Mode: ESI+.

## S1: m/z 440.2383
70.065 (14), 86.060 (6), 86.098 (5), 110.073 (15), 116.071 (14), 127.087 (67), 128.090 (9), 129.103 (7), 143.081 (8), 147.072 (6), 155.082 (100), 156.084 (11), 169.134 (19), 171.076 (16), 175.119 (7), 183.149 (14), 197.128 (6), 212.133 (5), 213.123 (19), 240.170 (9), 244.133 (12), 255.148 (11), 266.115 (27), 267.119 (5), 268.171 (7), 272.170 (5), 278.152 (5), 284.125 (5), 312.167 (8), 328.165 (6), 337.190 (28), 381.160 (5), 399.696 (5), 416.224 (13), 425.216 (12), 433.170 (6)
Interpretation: By mass alone: 169.134 C9H17N2O+, 155.082 C7H11N2O2+, 129.103 C6H13N2O+, 127.087 C6H11N2O+, 116.071 C5H10NO2+, 86.060 C4H8NO+, 70.065 C4H8N+. It comes off at 1.9 min.

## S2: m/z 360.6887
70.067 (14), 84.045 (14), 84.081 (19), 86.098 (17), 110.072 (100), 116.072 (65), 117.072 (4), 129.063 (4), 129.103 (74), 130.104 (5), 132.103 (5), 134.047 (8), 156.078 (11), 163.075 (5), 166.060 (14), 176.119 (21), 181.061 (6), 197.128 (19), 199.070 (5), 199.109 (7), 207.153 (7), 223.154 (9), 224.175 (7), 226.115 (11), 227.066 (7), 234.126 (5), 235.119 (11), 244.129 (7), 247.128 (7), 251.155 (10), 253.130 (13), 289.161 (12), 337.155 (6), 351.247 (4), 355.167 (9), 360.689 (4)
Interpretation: By mass alone: 156.078 C6H10N3O2+, 134.047 C5H4N5+, 132.103 C6H14NO2+, 129.103 C6H13N2O+, 116.072 C5H10NO2+, 110.072 C5H8N3+, 84.081 C5H10N+. It comes off at 1.9 min.

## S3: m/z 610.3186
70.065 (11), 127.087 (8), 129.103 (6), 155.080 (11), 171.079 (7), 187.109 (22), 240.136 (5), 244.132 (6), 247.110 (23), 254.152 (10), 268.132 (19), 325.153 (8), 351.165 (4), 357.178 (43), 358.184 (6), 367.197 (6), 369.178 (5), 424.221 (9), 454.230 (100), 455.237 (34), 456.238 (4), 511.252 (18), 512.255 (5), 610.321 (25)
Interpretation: Tentative composition C27H44N7O9+. Estimated probability 0.70. It comes off at 1.9 min.
Peak formulas, by exact mass: 70.065: C4H8N+; 127.087: C6H11N2O+; 129.103: C6H13N2O+; 155.080: C5H9N5O+•; 187.109: C8H15N2O3+; 240.136: C11H18N3O3+; 244.132: C11H14N7+; 254.152: C12H20N3O3+; 268.132: C13H14N7+; 325.153: C14H21N4O5+; 424.221: C19H30N5O6+; 454.230: C20H32N5O7+; 511.252: C22H35N6O8+; 610.321: C27H44N7O9+ (precursor)

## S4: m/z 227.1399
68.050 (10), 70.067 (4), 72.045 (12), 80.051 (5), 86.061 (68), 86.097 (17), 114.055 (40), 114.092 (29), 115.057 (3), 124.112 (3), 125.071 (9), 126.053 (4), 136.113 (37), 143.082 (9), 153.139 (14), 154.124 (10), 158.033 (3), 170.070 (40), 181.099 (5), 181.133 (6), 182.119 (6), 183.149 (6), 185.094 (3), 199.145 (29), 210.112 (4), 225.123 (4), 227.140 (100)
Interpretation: [M+H]+ of C11H18N2O3; probably cyclo(L-Leu-L-4-Hyp), CC(C)CC1NC(=O)C2CC(O)CN2C1=O or a near isomer. Class: Carboxylic acids and derivatives. Estimated probability 0.74. It comes off at 2.0 min.
Structure candidates for C11H18N2O3 [M+H]+, most likely first: cyclo(L-Leu-L-4-Hyp), CC(C)CC1NC(=O)C2CC(O)CN2C1=O, p=0.47; CCC(C)C1NC(=O)C2CC(O)CN2C1=O, p=0.04; CC(C)CC1NC(=O)C2C(O)CCN2C1=O, p=0.04; something else, p=0.45
Peak formulas, by exact mass: 68.050: C4H6N+; 72.045: C3H6NO+; 86.061: C4H8NO+; 86.097: C5H12N+; 114.055: C5H8NO2+; 114.092: C6H12NO+; 124.112: C8H14N+; 125.071: C6H9N2O+; 136.113: C9H14N+; 143.082: C6H11N2O2+; 153.139: C9H17N2+; 154.124: C9H16NO+; 170.070: C7H10N2O3+•; 182.119: C10H16NO2+; 183.149: C10H19N2O+; 199.145: C10H19N2O2+; 227.140: C11H19N2O3+ (precursor)

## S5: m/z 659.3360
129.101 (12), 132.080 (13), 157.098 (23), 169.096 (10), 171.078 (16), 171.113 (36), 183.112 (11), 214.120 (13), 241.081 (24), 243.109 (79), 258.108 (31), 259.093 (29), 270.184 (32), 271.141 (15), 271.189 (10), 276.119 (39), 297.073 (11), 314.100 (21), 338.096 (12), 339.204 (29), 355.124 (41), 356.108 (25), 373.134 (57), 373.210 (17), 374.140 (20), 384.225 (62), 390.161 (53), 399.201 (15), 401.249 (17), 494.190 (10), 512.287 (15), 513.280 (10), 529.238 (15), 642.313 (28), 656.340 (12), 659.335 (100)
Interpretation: Precursor loses C6H10O4 to 513.280. By mass alone: 171.078 C7H11N2O3+, 157.098 C7H13N2O2+. It comes off at 2.0 min.

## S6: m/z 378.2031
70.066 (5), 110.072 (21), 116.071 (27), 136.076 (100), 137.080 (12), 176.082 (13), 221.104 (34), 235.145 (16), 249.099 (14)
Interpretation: [M+H]+ of C19H27N3O5; a weak lead is Tyr-Val-Pro, CC(C)C(NC(=O)C(N)Cc1ccc(O)cc1)C(=O)N1CCCC1C(=O)O or something close to it. Class: Carboxylic acids and derivatives. Estimated probability 0.52. It comes off at 2.0 min.
Structure candidates for C19H27N3O5 [M+H]+, most likely first: Tyr-Val-Pro, CC(C)C(NC(=O)C(N)Cc1ccc(O)cc1)C(=O)N1CCCC1C(=O)O, p=0.52; Val-Tyr-Pro, CC(C)C(N)C(=O)NC(Cc1ccc(O)cc1)C(=O)N1CCCC1C(=O)O, p=0.12; something else, p=0.36
Peak formulas, by exact mass: 70.066: C4H8N+; 110.072: C5H8N3+; 116.071: C5H10NO2+; 136.076: C8H10NO+; 176.082: C9H10N3O+; 235.145: C13H19N2O2+

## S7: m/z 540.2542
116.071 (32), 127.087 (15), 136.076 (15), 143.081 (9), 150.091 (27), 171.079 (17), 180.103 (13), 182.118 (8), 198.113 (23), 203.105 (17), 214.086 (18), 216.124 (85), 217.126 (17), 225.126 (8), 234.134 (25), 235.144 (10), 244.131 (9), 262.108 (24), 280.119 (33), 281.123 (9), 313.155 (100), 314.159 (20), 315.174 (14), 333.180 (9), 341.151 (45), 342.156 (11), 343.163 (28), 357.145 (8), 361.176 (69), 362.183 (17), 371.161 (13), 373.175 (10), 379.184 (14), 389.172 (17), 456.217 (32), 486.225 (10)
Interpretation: C25H38N3O10+; most likely C25H37N3O10 as [M+H]+. No structure assigned. Estimated probability 0.87. It comes off at 2.1 min.
Structure candidates for C25H37N3O10 [M+H]+, most likely first: CC(C)C(NCC(=O)C(O)C(O)C(O)CO)C(=O)NC(Cc1ccc(O)cc1)C(=O)N1CCCC1C(=O)O (in silico), p=0.17; CC(C)C(NC(=O)C(Cc1ccc(O)cc1)NCC(=O)C(O)C(O)C(O)CO)C(=O)N1CCCC1C(=O)O (in silico), p=0.04; something else, p=0.79
Peak formulas, by exact mass: 116.071: C5H10NO2+; 127.087: C6H11N2O+; 136.076: C8H10NO+; 150.091: C9H12NO+; 171.079: C10H9N3+•; 180.103: C10H14NO2+; 182.118: C10H16NO2+; 198.113: C10H16NO3+; 216.124: C10H18NO4+; 234.134: C10H20NO5+; 244.131: C10H18N3O4+; 262.108: C14H16NO4+; 280.119: C14H18NO5+; 313.155: C18H21N2O3+; 343.163: C13H27O10+; 361.176: C16H27NO8+•; 362.183: C16H28NO8+; 373.175: C17H27NO8+•; 389.172: C20H25N2O6+; 456.217: C24H30N3O6+; 486.225: C25H32N3O7+

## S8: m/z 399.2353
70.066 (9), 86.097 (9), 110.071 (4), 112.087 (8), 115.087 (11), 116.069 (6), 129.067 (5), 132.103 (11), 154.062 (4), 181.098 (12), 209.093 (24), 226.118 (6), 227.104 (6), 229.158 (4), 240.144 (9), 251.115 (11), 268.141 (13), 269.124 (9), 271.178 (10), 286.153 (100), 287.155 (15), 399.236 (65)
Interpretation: C17H31N6O5+; most likely C17H30N6O5 as [M+H]+. No structure assigned. Estimated probability 0.78. It comes off at 2.2 min.
Peak formulas, by exact mass: 70.066: C4H8N+; 86.097: C5H12N+; 110.071: C5H8N3+; 112.087: C5H10N3+; 115.087: C5H11N2O+; 129.067: C5H9N2O2+; 132.103: C6H14NO2+; 154.062: C6H8N3O2+; 181.098: C9H13N2O2+; 209.093: C10H13N2O3+; 227.104: C10H15N2O4+; 251.115: C11H15N4O3+; 268.141: C11H18N5O3+; 271.178: C12H23N4O3+; 286.153: C11H20N5O4+; 399.236: C17H31N6O5+ (precursor)

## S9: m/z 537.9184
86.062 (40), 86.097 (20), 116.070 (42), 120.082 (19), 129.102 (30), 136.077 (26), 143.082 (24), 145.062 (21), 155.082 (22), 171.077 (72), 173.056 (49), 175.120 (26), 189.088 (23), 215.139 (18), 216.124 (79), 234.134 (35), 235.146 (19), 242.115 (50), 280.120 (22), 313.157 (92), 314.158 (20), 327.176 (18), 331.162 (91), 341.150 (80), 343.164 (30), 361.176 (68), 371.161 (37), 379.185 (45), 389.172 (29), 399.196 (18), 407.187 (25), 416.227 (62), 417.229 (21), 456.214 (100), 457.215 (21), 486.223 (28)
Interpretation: By mass alone: 173.056 C6H9N2O4+, 171.077 C7H11N2O3+, 155.082 C7H11N2O2+, 145.062 C5H9N2O3+, 143.082 C6H11N2O2+, 120.082 C8H10N+, 86.097 C5H12N+. It comes off at 2.2 min.

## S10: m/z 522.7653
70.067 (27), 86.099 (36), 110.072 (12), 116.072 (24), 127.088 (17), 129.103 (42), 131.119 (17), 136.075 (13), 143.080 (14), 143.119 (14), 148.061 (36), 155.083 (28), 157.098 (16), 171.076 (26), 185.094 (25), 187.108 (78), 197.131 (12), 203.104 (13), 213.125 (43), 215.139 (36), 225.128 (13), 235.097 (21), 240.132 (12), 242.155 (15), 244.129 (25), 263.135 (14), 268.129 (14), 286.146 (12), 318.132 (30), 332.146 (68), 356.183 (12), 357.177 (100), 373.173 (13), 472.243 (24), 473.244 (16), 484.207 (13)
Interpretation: By mass alone: 157.098 C7H13N2O2+, 143.119 C7H15N2O+, 131.119 C6H15N2O+, 129.103 C6H13N2O+, 116.072 C5H10NO2+, 110.072 C5H8N3+. It comes off at 2.3 min.

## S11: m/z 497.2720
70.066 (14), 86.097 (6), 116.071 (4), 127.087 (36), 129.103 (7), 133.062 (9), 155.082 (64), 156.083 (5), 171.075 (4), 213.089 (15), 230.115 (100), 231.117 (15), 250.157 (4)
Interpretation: [M+H]+ of C22H36N6O7; a weak lead is CCC(C)C(NC(=O)C1CCCN1C(=O)CN)C(=O)N1CCCC1C(=O)NC(CC(N)=O)C(=O)O or something close to it. Class: Polypeptides. Estimated probability 0.52. It comes off at 2.3 min.
Structure candidates for C22H36N6O7 [M+H]+, most likely first: CCC(C)C(NC(=O)C1CCCN1C(=O)CN)C(=O)N1CCCC1C(=O)NC(CC(N)=O)C(=O)O, p=0.30; CC(C)CC(NC(=O)C1CCCN1C(=O)CN)C(=O)N1CCCC1C(=O)NC(CC(N)=O)C(=O)O (in silico), p=0.10; something else, p=0.60
Peak formulas, by exact mass: 70.066: C4H8N+; 86.097: C5H12N+; 116.071: C5H10NO2+; 127.087: C6H11N2O+; 129.103: C6H13N2O+; 133.062: C4H9N2O3+; 155.082: C7H11N2O2+; 230.115: C9H16N3O4+; 250.157: C13H20N3O2+

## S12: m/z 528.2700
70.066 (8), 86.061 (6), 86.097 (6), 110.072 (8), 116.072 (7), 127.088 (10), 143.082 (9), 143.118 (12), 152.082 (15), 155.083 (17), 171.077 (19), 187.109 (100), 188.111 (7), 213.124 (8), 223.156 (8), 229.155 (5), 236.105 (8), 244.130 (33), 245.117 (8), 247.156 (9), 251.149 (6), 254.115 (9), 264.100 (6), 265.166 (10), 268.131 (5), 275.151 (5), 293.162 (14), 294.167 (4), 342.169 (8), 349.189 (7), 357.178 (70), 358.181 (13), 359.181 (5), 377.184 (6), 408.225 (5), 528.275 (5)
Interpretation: Ranked ion formulas (unconfirmed): C26H39N3NaO7+ (score 0.15, explains 89%). By mass alone: 171.077 C7H11N2O3+, 155.083 C7H11N2O2+, 152.082 C7H10N3O+, 143.118 C7H15N2O+, 143.082 C6H11N2O2+, 116.072 C5H10NO2+, 110.072 C5H8N3+, 86.097 C5H12N+, 86.061 C4H8NO+. It comes off at 2.3 min.

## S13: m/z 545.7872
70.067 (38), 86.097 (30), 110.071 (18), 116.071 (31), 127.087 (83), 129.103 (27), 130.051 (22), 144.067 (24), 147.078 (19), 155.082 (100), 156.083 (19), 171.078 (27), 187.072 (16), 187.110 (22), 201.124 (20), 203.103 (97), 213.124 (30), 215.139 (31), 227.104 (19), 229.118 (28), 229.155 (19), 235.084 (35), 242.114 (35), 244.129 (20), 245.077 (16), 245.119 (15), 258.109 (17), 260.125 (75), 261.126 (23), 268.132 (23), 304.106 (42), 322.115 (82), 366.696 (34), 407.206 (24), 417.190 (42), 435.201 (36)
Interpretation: By mass alone: 155.082 C7H11N2O2+, 147.078 C5H11N2O3+, 129.103 C6H13N2O+, 127.087 C6H11N2O+, 116.071 C5H10NO2+, 110.071 C5H8N3+, 86.097 C5H12N+. It comes off at 2.4 min.

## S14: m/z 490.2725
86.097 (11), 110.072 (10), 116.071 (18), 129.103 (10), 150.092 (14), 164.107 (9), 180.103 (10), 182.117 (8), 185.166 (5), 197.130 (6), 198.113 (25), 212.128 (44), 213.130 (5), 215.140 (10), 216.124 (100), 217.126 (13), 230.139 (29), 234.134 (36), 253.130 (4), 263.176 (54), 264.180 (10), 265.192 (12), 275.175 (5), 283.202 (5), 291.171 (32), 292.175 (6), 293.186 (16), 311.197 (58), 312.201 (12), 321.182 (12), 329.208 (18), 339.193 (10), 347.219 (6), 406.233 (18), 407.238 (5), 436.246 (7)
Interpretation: By mass alone: 150.092 C9H12NO+, 129.103 C6H13N2O+, 116.071 C5H10NO2+, 110.072 C5H8N3+, 86.097 C5H12N+. It comes off at 2.4 min.

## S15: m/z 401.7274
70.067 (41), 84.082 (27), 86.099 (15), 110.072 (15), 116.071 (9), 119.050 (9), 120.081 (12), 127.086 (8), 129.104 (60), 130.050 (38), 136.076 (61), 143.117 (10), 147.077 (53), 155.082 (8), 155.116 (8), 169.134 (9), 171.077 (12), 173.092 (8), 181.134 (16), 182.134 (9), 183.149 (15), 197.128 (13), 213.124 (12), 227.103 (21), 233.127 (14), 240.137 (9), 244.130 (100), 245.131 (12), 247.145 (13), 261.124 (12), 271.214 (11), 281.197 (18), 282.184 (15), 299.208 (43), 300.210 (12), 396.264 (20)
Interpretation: By mass alone: 171.077 C7H11N2O3+, 169.134 C9H17N2O+, 147.077 C5H11N2O3+, 136.076 C8H10NO+, 120.081 C8H10N+, 116.071 C5H10NO2+, 110.072 C5H8N3+. It comes off at 2.4 min.

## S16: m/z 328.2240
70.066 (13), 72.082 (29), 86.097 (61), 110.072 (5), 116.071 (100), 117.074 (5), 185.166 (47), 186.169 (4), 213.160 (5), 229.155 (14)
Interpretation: [M+H]+ of C16H29N3O4; a weak lead is Leu-Val-Pro, CC(C)CC(N)C(=O)NC(C(=O)N1CCCC1C(=O)O)C(C)C or something close to it. Class: Carboxylic acids and derivatives. Estimated probability 0.52. It comes off at 2.4 min.
Structure candidates for C16H29N3O4 [M+H]+, most likely first: Ile-Val-Pro, CCC(C)C(N)C(=O)NC(C(=O)N1CCCC1C(=O)O)C(C)C, p=0.10; Val-Ile-Pro, CCC(C)C(NC(=O)C(N)C(C)C)C(=O)N1CCCC1C(=O)O, p=0.08; Leu-Val-Pro, CC(C)CC(N)C(=O)NC(C(=O)N1CCCC1C(=O)O)C(C)C, p=0.06; Val-Leu-Pro, CC(C)CC(NC(=O)C(N)C(C)C)C(=O)N1CCCC1C(=O)O, p=0.04; something else, p=0.72
Peak formulas, by exact mass: 70.066: C4H8N+; 72.082: C4H10N+; 86.097: C5H12N+; 110.072: C5H8N3+; 116.071: C5H10NO2+; 185.166: C10H21N2O+; 213.160: C11H21N2O2+; 229.155: C11H21N2O3+

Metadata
Source: Bacteroides vulgatus
Mass spectrometer: impact HD
Medium: diluted BHI
Extract: methanol-water (1:1)
Setting: anaerobic
Time: 48 h
Material: bacterial culture
Treatment: reference chemical compound mix
Strain: ATCC 8482
Dataset: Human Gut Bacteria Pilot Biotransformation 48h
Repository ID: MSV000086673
